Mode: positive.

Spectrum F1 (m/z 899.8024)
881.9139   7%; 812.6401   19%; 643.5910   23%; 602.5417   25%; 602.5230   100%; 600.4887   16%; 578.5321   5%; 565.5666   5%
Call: Tentative composition C56H108NaO6+. Retention 11.3 min.
Peaks: 643.5910 C39H79O6+

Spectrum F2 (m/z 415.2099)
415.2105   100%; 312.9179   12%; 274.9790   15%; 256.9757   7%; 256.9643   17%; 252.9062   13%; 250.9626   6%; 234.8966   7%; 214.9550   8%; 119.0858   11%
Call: Tentative composition C22H32NaO6+. This ion alone may not settle the call. Retention 18.5 min.

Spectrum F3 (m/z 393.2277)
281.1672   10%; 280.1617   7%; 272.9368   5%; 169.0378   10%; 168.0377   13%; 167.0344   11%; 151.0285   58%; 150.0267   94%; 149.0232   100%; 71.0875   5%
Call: Tentative composition C22H33O6+. The call may need more than this one scan. Retention 16.1 min.

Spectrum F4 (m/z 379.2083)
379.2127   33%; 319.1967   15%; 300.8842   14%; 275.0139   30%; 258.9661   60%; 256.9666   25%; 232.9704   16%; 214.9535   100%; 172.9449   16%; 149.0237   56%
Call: No confident match or formula. Retention 13.1 min.

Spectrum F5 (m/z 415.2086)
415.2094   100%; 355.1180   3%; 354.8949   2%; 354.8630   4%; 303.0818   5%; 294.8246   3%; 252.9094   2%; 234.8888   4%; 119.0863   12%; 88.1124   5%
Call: By mass alone: 119.0863 C9H11+, 88.1124 C5H14N+. Retention 17.9 min.

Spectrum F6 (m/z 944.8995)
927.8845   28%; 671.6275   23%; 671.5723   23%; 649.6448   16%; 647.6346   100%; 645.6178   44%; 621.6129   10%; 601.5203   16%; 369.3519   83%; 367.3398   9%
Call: Tentative composition C61H118NO5+. Retention 11.6 min.
Peaks: 647.6346 C43H83O3+ | 645.6178 C43H81O3+ | 369.3519 C27H45+

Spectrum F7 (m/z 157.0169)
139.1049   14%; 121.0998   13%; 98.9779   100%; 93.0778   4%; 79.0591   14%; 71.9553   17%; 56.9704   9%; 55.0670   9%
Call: Likely inorganic or metal-containing ion. A better scan would help confirm this. Confidence 0.78. Retention 18.1 min.

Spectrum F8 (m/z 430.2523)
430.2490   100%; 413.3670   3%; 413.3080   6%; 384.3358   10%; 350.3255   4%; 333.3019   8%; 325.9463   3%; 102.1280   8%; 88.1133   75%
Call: By mass alone: 102.1280 C6H16N+, 88.1133 C5H14N+. Retention 14.6 min.

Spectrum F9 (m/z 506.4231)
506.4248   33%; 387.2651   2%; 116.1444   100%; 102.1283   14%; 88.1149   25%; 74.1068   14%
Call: By mass alone: 116.1444 C7H18N+, 102.1283 C6H16N+. Ranked ion formulas (unconfirmed): C31H56NO4+, score 0.20. Retention 11.4 min.

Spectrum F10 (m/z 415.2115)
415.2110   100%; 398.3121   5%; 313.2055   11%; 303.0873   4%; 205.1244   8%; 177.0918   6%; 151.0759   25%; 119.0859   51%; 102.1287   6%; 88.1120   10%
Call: Tentative composition C24H31O6+. Confidence 0.71. Retention 11.8 min.
Peaks: 415.2110 C24H31O6+ precursor | 303.0873 C16H15O6+ | 177.0918 C11H13O2+ | 151.0759 C9H11O2+ | 119.0859 C9H11+
Possible structures (probability): Schizandrin, COc1cc2c(c(OC)c1OC)-c1c(cc(OC)c(OC)c1OC)CC(C)(O)C(C)C2 as [M+H-H2O]+ (0.23) | Dimethyldibenzylidene sorbitol, Cc1ccc(C2OC3COC(c4ccc(C)c(C)c4)OC3C(C(O)CO)O2)cc1C as [M+H]+ (0.03) | none of these (0.74)

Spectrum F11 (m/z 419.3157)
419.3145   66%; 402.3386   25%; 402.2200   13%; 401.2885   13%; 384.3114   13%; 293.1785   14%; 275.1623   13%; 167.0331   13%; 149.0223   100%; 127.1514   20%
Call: The ion is C26H43O4+. A better scan would help confirm this. Retention 11.8 min.

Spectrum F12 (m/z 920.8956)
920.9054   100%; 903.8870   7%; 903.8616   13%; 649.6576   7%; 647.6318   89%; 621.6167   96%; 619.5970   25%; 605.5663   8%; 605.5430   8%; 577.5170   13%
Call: Tentative composition C59H118NO5+. Retention 11.9 min.
Peaks: 920.9054 C59H118NO5+ precursor | 647.6318 C43H83O3+ | 621.6167 C41H81O3+

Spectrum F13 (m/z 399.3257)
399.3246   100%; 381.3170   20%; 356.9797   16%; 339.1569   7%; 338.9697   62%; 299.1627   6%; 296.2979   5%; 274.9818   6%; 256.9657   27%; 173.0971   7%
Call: Losses from the precursor: H2O to 381.3170. Retention 12.0 min.

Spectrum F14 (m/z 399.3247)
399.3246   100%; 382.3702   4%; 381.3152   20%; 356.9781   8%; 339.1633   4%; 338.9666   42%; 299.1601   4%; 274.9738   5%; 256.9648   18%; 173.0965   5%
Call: Losses from the precursor: H2O to 381.3152. Retention 15.1 min.

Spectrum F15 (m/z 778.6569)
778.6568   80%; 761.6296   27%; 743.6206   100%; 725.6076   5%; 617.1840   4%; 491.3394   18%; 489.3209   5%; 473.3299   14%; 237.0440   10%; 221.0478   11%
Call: Losses from the precursor: NH3 to 761.6296, H2O + NH3 to 743.6206. Retention 16.6 min.

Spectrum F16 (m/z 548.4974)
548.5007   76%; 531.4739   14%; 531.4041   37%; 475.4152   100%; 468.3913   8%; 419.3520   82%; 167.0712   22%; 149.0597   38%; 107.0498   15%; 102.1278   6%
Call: Losses from the precursor: NH3 to 531.4739. By mass alone: 107.0498 C7H7O+, 102.1278 C6H16N+. Retention 12.5 min.

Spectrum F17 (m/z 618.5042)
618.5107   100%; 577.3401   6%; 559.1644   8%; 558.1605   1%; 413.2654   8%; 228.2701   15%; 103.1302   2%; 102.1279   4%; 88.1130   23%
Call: By mass alone: 102.1279 C6H16N+, 88.1130 C5H14N+. Retention 15.0 min.

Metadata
Organism: Rattus norvegicus
Sample: genotype: low capacity runner; feeding state: Fed; material: plasma; time: 52 weeks of diet; treatment: caloric restriction 40%; method: reversed phase LC-QTOF
Data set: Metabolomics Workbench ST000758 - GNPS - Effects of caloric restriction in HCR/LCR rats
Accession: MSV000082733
